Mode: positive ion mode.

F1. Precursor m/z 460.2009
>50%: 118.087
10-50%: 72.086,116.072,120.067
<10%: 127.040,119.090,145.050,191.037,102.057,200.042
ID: Low-mass fragments fit 118.087 C5H12NO2+, 116.072 C5H10NO2+. No formula scored well. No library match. It comes off at 0.3 min.

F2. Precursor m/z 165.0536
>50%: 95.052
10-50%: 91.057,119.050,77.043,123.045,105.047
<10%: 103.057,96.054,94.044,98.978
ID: Ion formula probably C9H9O3+. This ion alone may not settle the call. Much of the strong signal is not assigned to this ion. It comes off at 0.4 min.

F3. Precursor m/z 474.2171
>50%: 132.102 [C6H14NO2+],86.100
10-50%: 159.026
<10%: 133.105,291.069 [C11H15O9+],136.062,127.041,176.064,87.103,145.048
ID: C19H32N5O9+; most likely C19H31N5O9 as [M+H]+. No structure assigned. This scan alone may not settle the call. It comes off at 0.5 min.
Possible structures for C19H31N5O9 [M+H]+ (probability): CC(C)C(N)C(=O)NC(CC(=O)O)C(=O)NCC(=O)N1CCCC1C(=O)NC(CO)C(=O)O (in silico), p=0.14; other, p=0.86

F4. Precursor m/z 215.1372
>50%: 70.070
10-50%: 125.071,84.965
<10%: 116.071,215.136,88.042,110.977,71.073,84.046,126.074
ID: Composition C10H19N2O3+; not identified further. This scan alone may not settle the call. Much of the strong signal is not assigned to this ion. It comes off at 0.5 min.

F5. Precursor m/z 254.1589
>50%: 195.111 [C10H15N2O2+ (loss of CH5N3)]
10-50%: 167.117 [C9H15N2O+ (loss of C2H5N3O)],125.072 [C6H9N2O+]
<10%: 254.159 [precursor],196.114,98.063,194.127 [C10H16N3O+ (loss of CH4N2O)],70.070,168.120,122.097
ID: [M+H]+ of C11H19N5O2; a weak lead is Verpacamide A, NC(N)=NCCCC1NC(=O)C2CCCN2C1=O or something close to it. Class: Carboxylic acids and derivatives. It comes off at 0.5 min.
Possible structures for C11H19N5O2 [M+H]+ (probability): Verpacamide A, NC(N)=NCCCC1NC(=O)C2CCCN2C1=O, p=0.58; other, p=0.42

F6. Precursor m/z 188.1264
>50%: 142.122 [C8H16NO+ (loss of CH2O2)]
10-50%: 100.077,86.064,82.069,124.113 [C8H14N+ (loss of CH2O2 + H2O)]
<10%: 86.101,110.980,87.068,128.988
ID: C9H18NO3+; most likely C9H17NO3 as [M+H]+. No structure assigned. Class: Carboxylic acids and derivatives. This scan alone may not settle the call. It comes off at 0.6 min.
Possible structures for C9H17NO3 [M+H]+ (probability): 1-butyl-4-hydroxypyrrolidine-2-carboxylic acid, CCCCN1CC(O)CC1C(=O)O, p=0.07; 4-methyl-2-(2-oxopropylamino)pentanoic acid, CC(=O)CNC(CC(C)C)C(=O)O, p=0.07; 4-hydroxy-1-(2-methylpropyl)pyrrolidine-2-carboxylic acid, CC(C)CN1CC(O)CC1C(=O)O, p=0.05; other, p=0.81

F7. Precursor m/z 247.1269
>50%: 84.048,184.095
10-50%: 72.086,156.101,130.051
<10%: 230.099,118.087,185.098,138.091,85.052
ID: Ion formula probably C10H19N2O5+. This scan alone may not settle the call. Much of the strong signal is not assigned to this ion. It comes off at 0.6 min.

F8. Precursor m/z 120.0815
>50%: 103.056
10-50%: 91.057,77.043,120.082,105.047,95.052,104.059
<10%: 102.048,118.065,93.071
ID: Ion formula probably C8H10N+. This scan alone may not settle the call. Much of the strong signal is not assigned to this ion. It comes off at 0.7 min.

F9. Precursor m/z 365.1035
>50%: 203.051 [C6H12NaO6+]
10-50%: 188.069,365.103 [precursor],185.041 [C6H10NaO5+],281.020,204.053,146.059,230.077,195.114
<10%: 308.168
ID: C12H22NaO11+; most likely C12H22O11 as [M+Na]+. No structure assigned. It comes off at 0.8 min.

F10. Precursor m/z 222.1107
>50%: 119.074,158.096 [C11H12N+ (loss of CH2O2 + H2O)],176.106 [C11H14NO+ (loss of CH2O2)]
10-50%: 143.073,118.065 [C8H8N+],120.082,103.058,91.059,117.059,129.070 [C10H9+ (loss of C2H7NO3)]
ID: Tentatively 2-(2-oxopropylamino)-3-phenylpropanoic acid, CC(=O)CNC(Cc1ccccc1)C(=O)O (C12H15NO3, [M+H]+). It comes off at 1.0 min.
Possible structures for C12H15NO3 [M+H]+ (probability): 2-(2-oxopropylamino)-3-phenylpropanoic acid, CC(=O)CNC(Cc1ccccc1)C(=O)O, p=0.62; other, p=0.38

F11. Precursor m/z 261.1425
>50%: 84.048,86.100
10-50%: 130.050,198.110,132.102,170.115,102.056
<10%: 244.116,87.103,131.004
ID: Ion formula probably C11H21N2O5+. This scan alone may not settle the call. Much of the strong signal is not assigned to this ion. It comes off at 1.5 min.

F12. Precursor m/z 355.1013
>50%: 163.037 [C9H7O3+]
10-50%: 178.071,135.043 [C8H7O2+],164.041,145.027 [C9H5O2+],224.074
<10%: 179.073,69.953,136.046,117.035
ID: [M+H]+ of C16H18O9; a weak lead is Chlorogenic Acid, O=C(C=Cc1ccc(O)c(O)c1)OC1CC(O)(C(=O)O)CC(O)C1O or something close to it. This ion alone may not settle the call. It comes off at 1.5 min.

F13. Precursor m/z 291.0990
>50%: 145.031 [C6H9O2S+]
10-50%: 84.048,73.015,162.058 [C6H12NO2S+],99.029,130.050 [C5H8NO3+]
<10%: 116.054,146.035,147.028,182.061
ID: Tentatively CC=CSCC(NC(=O)CCC(N)C(=O)O)C(=O)O (C11H18N2O5S, [M+H]+). Class: Carboxylic acids and derivatives. It comes off at 1.7 min.
Possible structures for C11H18N2O5S [M+H]+ (probability): CC=CSCC(NC(=O)CCC(N)C(=O)O)C(=O)O, p=0.64; other, p=0.36

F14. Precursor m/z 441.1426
>50%: 441.144 [precursor],204.043,124.088 [C6H10N3+ (*Nc1nc(C)cc(C)n1)],186.032
10-50%: 108.045 [C6H6NO+],318.060,254.101,156.010 [C6H6NO2S+],145.049,321.101
ID: Likely Cc1cc(C)nc(NS(=O)(=O)c2ccc(NC3OC(CO)C(O)C(O)C3O)cc2)n1 (C18H24N4O7S, [M+H]+). Class: Benzene and substituted derivatives. It comes off at 1.9 min.
Possible structures for C18H24N4O7S [M+H]+ (probability): Cc1cc(C)nc(NS(=O)(=O)c2ccc(NC3OC(CO)C(O)C(O)C3O)cc2)n1, p=0.73; other, p=0.27

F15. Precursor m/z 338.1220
>50%: 176.069 [C10H10NO2+],161.046
10-50%: 133.052,147.068,177.074,145.051,116.049 [C8H6N+],146.061 [C9H8NO+],162.052
<10%: 178.084 [C10H12NO2+]
ID: C16H20NO7+; most likely C16H19NO7 as [M+H]+. No structure assigned. It comes off at 3.1 min.

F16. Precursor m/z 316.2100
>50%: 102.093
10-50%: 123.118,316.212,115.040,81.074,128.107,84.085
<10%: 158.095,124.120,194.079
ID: Ion formula probably C16H30NO5+. This scan alone may not settle the call. Much of the strong signal is not assigned to this ion. It comes off at 3.2 min.

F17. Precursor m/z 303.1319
>50%: 195.091 [C13H11N2+]
10-50%: 285.120 [C16H17N2O3+ (loss of H2O)],196.093,207.089 [C14H11N2+ (loss of C2H8O4)]
<10%: 303.133 [precursor],286.121,225.098,221.107 [C15H13N2+ (loss of CH6O4)],168.080 [C12H10N+],197.104
ID: Tentatively Aspergillspin B, OCC(O)C(O)CC(O)c1nccc2c1[nH]c1ccccc12 (C16H18N2O4, [M+H]+). Class: Harmala alkaloids. It comes off at 3.3 min.
Possible structures for C16H18N2O4 [M+H]+ (probability): Aspergillspin B, OCC(O)C(O)CC(O)c1nccc2c1[nH]c1ccccc12, p=0.61; other, p=0.39

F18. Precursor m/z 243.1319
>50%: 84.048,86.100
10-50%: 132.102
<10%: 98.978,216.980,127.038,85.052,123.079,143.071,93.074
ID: Ion formula probably C11H19N2O4+. This scan alone may not settle the call. Much of the strong signal is not assigned to this ion. It comes off at 3.4 min.

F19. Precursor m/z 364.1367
>50%: 224.090 [C11H14NO4+]
10-50%: 206.079 [C11H12NO3+],205.046,120.045 [C7H6NO+]
<10%: 225.093,207.083,131.048,157.133,362.242,120.080
ID: Ion formula probably C18H22NO7+. It comes off at 3.4 min.

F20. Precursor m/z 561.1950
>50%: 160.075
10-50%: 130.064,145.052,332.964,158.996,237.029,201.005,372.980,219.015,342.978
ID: Composition C26H34NaO12+; not identified further. This scan alone may not settle the call. Much of the strong signal is not assigned to this ion. It comes off at 3.6 min.

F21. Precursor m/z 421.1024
>50%: 167.030,217.012,185.040
10-50%: 390.084,229.038
<10%: 228.031,179.058,168.034,218.019,373.080 [C16H18N2NaO5S+ (loss of CH4O2)]
ID: C17H22N2NaO7S+; most likely C17H22N2O7S as [M+Na]+. No structure assigned. It comes off at 3.6 min.
Possible structures for C17H22N2O7S [M+Na]+ (probability): COn1cc(CC(=NO)SC2OC(CO)C(O)C(O)C2O)c2ccccc21 (in silico), p=0.20; other, p=0.80

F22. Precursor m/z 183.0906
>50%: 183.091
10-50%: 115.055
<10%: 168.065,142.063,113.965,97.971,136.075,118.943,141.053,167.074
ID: Tentatively Harman, Cc1nccc2c1[nH]c1ccccc12 (C12H10N2, [M+H]+). It comes off at 3.7 min.

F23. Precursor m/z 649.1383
>50%: 649.138 [precursor],487.084 [C21H20NaO12+]
10-50%: 488.088,325.031 [C15H10NaO7+]
<10%: 185.040 [C6H10NaO5+],303.048,324.023,489.088,503.048,377.016
ID: [M+Na]+ of C27H30O17; a weak lead is q-Gal-glu, O=c1c(OC2OC(CO)C(O)C(O)C2O)c(-c2ccc(O)c(O)c2)oc2cc(OC3OC(CO)C(O)C(O)C3O)cc(O)c12 or something close to it. It comes off at 3.7 min.

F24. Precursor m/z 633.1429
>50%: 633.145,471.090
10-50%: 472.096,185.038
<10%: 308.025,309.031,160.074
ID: [M+Na]+ of C27H30O16; probably kaempferol 3,7-di-O-glucoside, O=c1c(OC2OC(CO)C(O)C(O)C2O)c(-c2ccc(O)cc2)oc2cc(OC3OC(CO)C(O)C(O)C3O)cc(O)c12 or a near isomer. Class: Flavonoids. It comes off at 3.7 min.
Possible structures for C27H30O16 [M+Na]+ (probability): kaempferol 3,7-di-O-glucoside, O=c1c(OC2OC(CO)C(O)C(O)C2O)c(-c2ccc(O)cc2)oc2cc(OC3OC(CO)C(O)C(O)C3O)cc(O)c12, p=0.50; Kaempferol 3,4'-diglucoside, O=c1c(OC2OC(CO)C(O)C(O)C2O)c(-c2ccc(OC3OC(CO)C(O)C(O)C3O)cc2)oc2cc(O)cc(O)c12, p=0.17; Kaempferol 3,5-O-diglucoside, O=c1c(OC2OC(CO)C(O)C(O)C2O)c(-c2ccc(O)cc2)oc2cc(O)cc(OC3OC(CO)C(O)C(O)C3O)c12, p=0.04; other, p=0.29

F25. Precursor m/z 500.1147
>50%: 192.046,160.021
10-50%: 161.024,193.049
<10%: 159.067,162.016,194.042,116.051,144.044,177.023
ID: Tentative formulas, best first: C22H23NNaO11+ (100% of fragment height). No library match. It comes off at 3.8 min.

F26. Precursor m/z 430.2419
>50%: 216.121 [C10H18NO4+]
10-50%: 159.064 [C7H11O4+ (*CCOC(=O)CCC(=O)OC)],123.118 [C9H15+],217.125,115.039 [C5H7O3+ (*C(=O)CCC(=O)OC)]
<10%: 99.046,430.243 [precursor],242.139 [C12H20NO4+],102.094,84.084
ID: Likely COC(=O)CCC(=O)OCCN1C(C)(C)CC(OC(=O)CCC(=O)OC)CC1(C)C (C21H35NO8, [M+H]+). Class: Carboxylic acids and derivatives. It comes off at 4.1 min.
Possible structures for C21H35NO8 [M+H]+ (probability): COC(=O)CCC(=O)OCCN1C(C)(C)CC(OC(=O)CCC(=O)OC)CC1(C)C, p=0.78; other, p=0.22

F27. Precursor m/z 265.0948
>50%: 265.094 [precursor],206.082
10-50%: 247.085 [C16H11N2O+ (loss of H2O)],207.087,219.090 [C15H11N2+ (loss of CH2O2)],235.086 [C15H11N2O+ (loss of CH2O)],167.059 [C11H7N2+ (*c1nccc2c1[nH]c1ccccc12)],185.070 [C11H9N2O+ (loss of C5H4O)]
<10%: 248.090,220.094
ID: Likely Perlolyrine, OCc1ccc(-c2nccc3c2[nH]c2ccccc23)o1 (C16H12N2O2, [M+H]+). It comes off at 4.1 min.
Possible structures for C16H12N2O2 [M+H]+ (probability): Perlolyrine, OCc1ccc(-c2nccc3c2[nH]c2ccccc23)o1, p=0.74; other, p=0.26

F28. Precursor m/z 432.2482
>50%: 137.060 [C8H9O2+],432.247 [precursor],110.072
10-50%: 386.243 [C22H32N3O3+ (loss of CH2O2)],156.076 [C6H10N3O2+],387.247
<10%: 138.064,112.088 [C5H10N3+],122.036
ID: C23H34N3O5+; most likely C23H33N3O5 as [M+H]+. No structure assigned. It comes off at 4.3 min.
Possible structures for C23H33N3O5 [M+H]+ (probability): COc1cc(CCCCCCCCCC(=O)NC(Cc2cnc[nH]2)C(=O)O)ccc1O (in silico), p=0.06; O=C(CCCCCCCCCCc1ccc(O)c(O)c1)NC(Cc1cnc[nH]1)C(=O)O (in silico), p=0.03; CCCCCC(CC(=O)CCc1ccc(O)c(OC)c1)n1cnc(CC(N)C(=O)O)c1 (in silico), p=0.03; other, p=0.88

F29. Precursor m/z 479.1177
>50%: 317.064 [C16H13O7+]
10-50%: 435.197,318.067
<10%: 289.051,393.185,394.191,319.073,302.044,436.207,417.192
ID: Ion formula probably C22H23O12+. This ion alone may not settle the call. It comes off at 4.4 min.

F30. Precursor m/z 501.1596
>50%: 177.053 [C10H9O3+]
10-50%: 145.029 [C9H5O2+],178.057
<10%: 195.062 [C10H11O4+],146.030,321.094,339.111,117.034,127.040,179.057
ID: C22H29O13+; most likely C22H30O14 as [M+H-H2O]+. No structure assigned. Class: Cinnamic acids and derivatives. It comes off at 4.4 min.
Possible structures for C22H30O14 [M+H-H2O]+ (probability): Sibiricose A5, COc1cc(C=CC(=O)OC2C(O)C(CO)OC2(CO)OC2OC(CO)C(O)C(O)C2O)ccc1O, p=0.08; Arillatose B, COc1cc(C=CC(=O)OCC2OC(OC3(CO)OC(CO)C(O)C3O)C(O)C(O)C2O)ccc1O, p=0.06; other, p=0.86

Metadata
Source given for the study: food metagenome
MS platform: maXis
Extract: ethanol
Material: food and beverage
Method: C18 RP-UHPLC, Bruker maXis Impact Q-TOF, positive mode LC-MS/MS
Title: Global Foodomics dataset 3500
